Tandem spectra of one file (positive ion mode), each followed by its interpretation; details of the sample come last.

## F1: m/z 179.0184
strong (>30%): 101.0034 [C2H6NaOS+ loss of C2H6OS] 141.9588
medium (5-30%): 97.9695 102.9983 119.0486 131.9764 158.9633 159.9688 162.9746
weak (<5%): 113.9625 116.0038 146.0076
Best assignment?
Ion formula C4H12NaO2S2+; adduct and structure open. This scan alone may not settle the call. Confidence 0.91. RT = 10.1 min

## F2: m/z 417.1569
strong (>30%): 195.0663 [C10H11O4+] 221.0817 [C12H13O4+] 389.1598 [C21H25O7+ loss of CO]
medium (5-30%): 196.0691 222.0849 223.0950 249.0759 [C13H13O5+] 338.1730 339.1757 390.1635
weak (<5%): 206.0580 246.0666 378.1215
Identity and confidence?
Ion formula probably C22H25O8+. Confidence 0.80. RT = 10.1 min

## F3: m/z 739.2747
strong (>30%): 739.2714 [precursor]
medium (5-30%): 317.1365 [C16H22NaO5+] 381.1308 [C20H22NaO6+]
weak (<5%): 151.0745 195.0648 [C10H11O4+] 318.1408 382.1322 436.1274 [C26H21NaO5+•] 439.1352 [C22H24NaO8+] 440.1381 586.1912 586.6978 587.2032 [C35H32NaO7+] 736.2602 736.7545 737.2636
Which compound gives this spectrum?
Ion formula probably C40H44NaO12+. Confidence 0.53. RT = 10.1 min

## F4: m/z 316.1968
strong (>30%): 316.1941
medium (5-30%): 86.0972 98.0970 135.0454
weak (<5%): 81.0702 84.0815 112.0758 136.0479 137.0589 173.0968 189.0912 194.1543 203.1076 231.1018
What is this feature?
By mass alone: 98.0970 C6H12N+, 86.0972 C5H12N+, 84.0815 C5H10N+. Possible markers: 86.0972 (leucine or isoleucine immonium). Ranked ion formulas (unconfirmed): C16H30NO3S+ (70% of fragment height). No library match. RT = 10.1 min

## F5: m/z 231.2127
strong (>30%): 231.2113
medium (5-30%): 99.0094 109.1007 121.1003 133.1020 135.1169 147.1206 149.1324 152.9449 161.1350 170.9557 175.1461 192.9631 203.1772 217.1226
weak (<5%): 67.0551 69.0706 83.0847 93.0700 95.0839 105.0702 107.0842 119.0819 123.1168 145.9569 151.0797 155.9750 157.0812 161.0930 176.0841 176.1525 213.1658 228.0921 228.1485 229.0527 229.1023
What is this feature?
Ion formula probably C17H27+. RT = 10.2 min

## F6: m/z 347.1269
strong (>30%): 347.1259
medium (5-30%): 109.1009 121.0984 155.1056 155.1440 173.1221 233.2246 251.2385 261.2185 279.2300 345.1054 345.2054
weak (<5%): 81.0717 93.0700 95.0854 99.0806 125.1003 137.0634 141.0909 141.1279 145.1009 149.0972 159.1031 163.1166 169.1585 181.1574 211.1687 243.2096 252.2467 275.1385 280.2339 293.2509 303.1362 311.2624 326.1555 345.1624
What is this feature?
Ion formula C20H20NaO4+; adduct and structure open. This ion alone may not settle the call. RT = 10.3 min

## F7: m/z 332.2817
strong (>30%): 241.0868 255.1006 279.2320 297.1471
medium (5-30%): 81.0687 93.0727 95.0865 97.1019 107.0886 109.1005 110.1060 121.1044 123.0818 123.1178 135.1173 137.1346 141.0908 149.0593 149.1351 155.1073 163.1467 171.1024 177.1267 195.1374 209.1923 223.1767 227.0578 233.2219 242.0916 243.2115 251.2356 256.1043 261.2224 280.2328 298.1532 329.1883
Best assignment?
Likely formula C18H34O4 ([M+NH4]+, ion C18H38NO4+). Some main peaks are unassigned, so the spectrum may be mixed. RT = 10.4 min

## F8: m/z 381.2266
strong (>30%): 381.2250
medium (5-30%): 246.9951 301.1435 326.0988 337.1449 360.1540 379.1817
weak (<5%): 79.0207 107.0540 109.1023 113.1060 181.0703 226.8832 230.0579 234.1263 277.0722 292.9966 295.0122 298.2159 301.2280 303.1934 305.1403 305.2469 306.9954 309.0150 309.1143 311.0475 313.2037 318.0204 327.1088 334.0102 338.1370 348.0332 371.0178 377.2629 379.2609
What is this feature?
Ion formula probably C19H34NaO6+. This ion alone may not settle the call. RT = 10.4 min

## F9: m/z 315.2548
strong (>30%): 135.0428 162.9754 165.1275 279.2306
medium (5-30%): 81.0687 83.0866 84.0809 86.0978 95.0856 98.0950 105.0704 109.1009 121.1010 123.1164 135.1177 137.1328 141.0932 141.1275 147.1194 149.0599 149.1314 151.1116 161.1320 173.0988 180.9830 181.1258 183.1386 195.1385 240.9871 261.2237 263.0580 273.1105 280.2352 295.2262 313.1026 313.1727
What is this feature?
Losses from the precursor: 3 H2O to 261.2237. By mass alone: 137.1328 C10H17+, 123.1164 C9H15+, 109.1009 C8H13+, 105.0704 C8H9+, 95.0856 C7H11+, 84.0809 C5H10N+, 83.0866 C6H11+. Formula: undetermined. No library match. RT = 10.4 min

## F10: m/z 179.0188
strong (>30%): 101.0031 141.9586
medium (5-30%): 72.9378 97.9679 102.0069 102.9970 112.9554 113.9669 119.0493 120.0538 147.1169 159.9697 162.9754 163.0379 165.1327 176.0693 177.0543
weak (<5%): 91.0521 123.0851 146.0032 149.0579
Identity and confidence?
Ion formula probably C4H12NaO2S2+. This scan alone may not settle the call. RT = 10.4 min

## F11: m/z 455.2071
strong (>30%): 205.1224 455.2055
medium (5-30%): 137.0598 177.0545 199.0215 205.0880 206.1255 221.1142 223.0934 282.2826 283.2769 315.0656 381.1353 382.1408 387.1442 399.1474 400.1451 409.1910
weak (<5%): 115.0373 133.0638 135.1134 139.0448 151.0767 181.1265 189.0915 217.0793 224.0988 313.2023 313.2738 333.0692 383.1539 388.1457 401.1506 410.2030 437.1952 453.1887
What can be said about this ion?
Ion formula C26H31O7+; adduct and structure open. This scan alone may not settle the call. RT = 10.5 min

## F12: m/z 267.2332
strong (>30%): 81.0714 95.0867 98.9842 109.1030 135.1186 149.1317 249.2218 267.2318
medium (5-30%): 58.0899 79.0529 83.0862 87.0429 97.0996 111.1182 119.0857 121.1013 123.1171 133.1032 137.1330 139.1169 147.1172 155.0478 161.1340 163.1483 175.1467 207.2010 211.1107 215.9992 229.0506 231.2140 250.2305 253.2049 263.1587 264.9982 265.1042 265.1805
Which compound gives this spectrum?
Ion formula probably C17H31O2+. This scan alone may not settle the call. RT = 10.6 min

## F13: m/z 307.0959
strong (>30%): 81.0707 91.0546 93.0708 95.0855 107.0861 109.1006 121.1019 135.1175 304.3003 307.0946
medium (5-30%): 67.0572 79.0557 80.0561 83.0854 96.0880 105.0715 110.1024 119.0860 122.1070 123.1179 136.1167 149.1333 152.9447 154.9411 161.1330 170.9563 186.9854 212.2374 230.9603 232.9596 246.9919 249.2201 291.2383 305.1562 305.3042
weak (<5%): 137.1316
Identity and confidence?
Likely formula C17H16O4 ([M+Na]+, ion C17H16NaO4+). RT = 10.6 min

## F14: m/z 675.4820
strong (>30%): 349.2354 [C19H34NaO4+]
medium (5-30%): 350.2387
Identity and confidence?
Ion formula probably C38H68NaO8+. Confidence 0.64. RT = 10.7 min

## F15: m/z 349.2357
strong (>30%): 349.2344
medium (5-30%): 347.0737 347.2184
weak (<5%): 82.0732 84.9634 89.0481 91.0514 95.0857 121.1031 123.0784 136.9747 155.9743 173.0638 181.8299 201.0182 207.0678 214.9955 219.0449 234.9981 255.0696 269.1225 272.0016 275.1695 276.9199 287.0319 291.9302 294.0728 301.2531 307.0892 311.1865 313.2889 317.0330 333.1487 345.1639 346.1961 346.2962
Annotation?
Ion formula C19H34NaO4+; adduct and structure open. This ion alone may not settle the call. RT = 10.7 min

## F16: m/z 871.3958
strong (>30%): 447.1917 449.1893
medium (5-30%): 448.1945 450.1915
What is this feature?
Ion formula probably C46H66Cl2NaO10+. Confidence 0.79. RT = 10.8 min

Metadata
Acquired on: Maxis II HD Bruker q-TOF
Run details: material: NIH natural products library plate 15; method: filtering window 8 Da
Data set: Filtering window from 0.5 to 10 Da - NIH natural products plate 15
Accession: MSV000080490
